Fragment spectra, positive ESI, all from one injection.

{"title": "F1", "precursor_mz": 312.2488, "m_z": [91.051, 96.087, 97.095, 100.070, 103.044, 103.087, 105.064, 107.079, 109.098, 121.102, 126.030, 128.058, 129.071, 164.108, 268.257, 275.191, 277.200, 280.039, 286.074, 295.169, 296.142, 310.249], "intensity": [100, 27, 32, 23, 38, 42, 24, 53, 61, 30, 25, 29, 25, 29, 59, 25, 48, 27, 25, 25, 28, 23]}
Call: Losses from the precursor: CO2 to 268.257. Low-mass fragments fit 121.102 C9H13+, 107.079 C3H11N2O2+, 105.064 C3H9N2O2+, 103.087 C4H11N2O+. RT 17.4 min.

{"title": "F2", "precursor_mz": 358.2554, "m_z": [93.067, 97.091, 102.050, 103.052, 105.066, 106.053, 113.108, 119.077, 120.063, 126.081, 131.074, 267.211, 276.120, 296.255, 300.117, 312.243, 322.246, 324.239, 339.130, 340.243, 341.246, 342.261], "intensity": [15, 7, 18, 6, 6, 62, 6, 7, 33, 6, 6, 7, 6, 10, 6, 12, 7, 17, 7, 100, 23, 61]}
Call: Losses from the precursor: H2O to 340.243. Low-mass fragments fit 120.063 C4H10NO3+, 113.108 C6H13N2+. Formula candidates: C15H32N7O3+ (63% of fragment height). RT 17.5 min.

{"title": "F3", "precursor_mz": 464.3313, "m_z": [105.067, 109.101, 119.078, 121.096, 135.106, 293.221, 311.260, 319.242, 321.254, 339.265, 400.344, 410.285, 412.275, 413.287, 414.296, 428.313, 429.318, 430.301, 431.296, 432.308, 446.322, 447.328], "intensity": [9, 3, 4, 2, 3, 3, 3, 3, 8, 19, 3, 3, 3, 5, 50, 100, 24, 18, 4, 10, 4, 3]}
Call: [M+H]+ of C27H45NO5; a weak lead is CC(CCC(=O)NCCC(=O)O)C1CCC2C3CCC4CC(O)CCC4(C)C3CC(O)C12C or something close to it. Likely class: Steroids and steroid derivatives. Estimated probability 0.67. RT 17.5 min.
Peaks:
- 432.308 C26H42NO4+ loss of CH4O
- 428.313 C27H42NO3+ loss of 2 H2O
- 414.296 C26H40NO3+ loss of CH6O2
- 339.265 C24H35O+ loss of C3H11NO4
- 321.254 C24H33+ loss of C3H13NO5

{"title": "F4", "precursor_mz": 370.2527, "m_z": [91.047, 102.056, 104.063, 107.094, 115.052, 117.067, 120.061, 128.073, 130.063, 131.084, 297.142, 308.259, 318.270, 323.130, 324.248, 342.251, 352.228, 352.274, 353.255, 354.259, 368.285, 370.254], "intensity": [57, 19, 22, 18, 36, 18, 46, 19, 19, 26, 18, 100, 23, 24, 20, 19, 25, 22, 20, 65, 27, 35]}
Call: Losses from the precursor: CH2O2 to 324.248. Low-mass fragments fit 102.056 C4H8NO2+. RT 17.5 min.

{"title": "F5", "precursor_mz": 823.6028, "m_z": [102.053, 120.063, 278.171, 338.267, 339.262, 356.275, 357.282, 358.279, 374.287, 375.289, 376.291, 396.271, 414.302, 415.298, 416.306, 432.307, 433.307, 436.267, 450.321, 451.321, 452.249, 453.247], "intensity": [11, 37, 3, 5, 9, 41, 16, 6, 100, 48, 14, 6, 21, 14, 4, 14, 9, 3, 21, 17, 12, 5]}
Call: Low-mass fragments fit 120.063 C4H10NO3+, 102.053 C4H8NO2+. RT 17.6 min.

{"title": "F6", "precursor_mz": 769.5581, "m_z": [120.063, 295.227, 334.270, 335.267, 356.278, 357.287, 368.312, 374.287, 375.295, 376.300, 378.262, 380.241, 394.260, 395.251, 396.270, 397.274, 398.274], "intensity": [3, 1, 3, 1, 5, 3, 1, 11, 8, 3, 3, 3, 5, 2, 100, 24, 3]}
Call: C40H78N2NaO10+; most likely C20H39NO5 as [2M+Na]+. No structure assigned. This ion alone may not settle the call. Estimated probability 0.89. RT 17.6 min.
Peaks:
- 374.287 C20H40NO5+

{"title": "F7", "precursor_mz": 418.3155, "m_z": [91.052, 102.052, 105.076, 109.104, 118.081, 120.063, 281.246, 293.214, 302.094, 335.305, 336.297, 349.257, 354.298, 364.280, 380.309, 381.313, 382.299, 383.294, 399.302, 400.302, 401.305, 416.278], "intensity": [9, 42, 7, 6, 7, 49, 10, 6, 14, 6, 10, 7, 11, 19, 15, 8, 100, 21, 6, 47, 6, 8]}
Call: C22H44NO6+; most likely C22H43NO6 as [M+H]+. No structure assigned. RT 17.7 min.

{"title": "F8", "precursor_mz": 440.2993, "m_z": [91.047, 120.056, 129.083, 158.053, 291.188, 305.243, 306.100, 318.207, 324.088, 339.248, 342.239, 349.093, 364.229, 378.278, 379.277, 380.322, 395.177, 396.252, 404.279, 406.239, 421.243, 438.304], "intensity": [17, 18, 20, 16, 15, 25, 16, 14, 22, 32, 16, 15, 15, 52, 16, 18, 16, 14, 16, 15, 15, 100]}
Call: The ion is C22H43NNaO6+. This ion alone may not settle the call. RT 17.7 min.

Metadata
Source: Bacteria (unidentified marine isolate)
MS platform: micrOTOF-Q II
Study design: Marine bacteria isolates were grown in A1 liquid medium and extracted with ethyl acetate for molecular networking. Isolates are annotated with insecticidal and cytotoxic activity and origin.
Run details: method: C18 reverse phase, ESI positive, micrOTOF-Q II; medium: A1 liquid medium; extract: ethyl acetate; material: bacterial culture extract; insecticidal activity class: C
Dataset: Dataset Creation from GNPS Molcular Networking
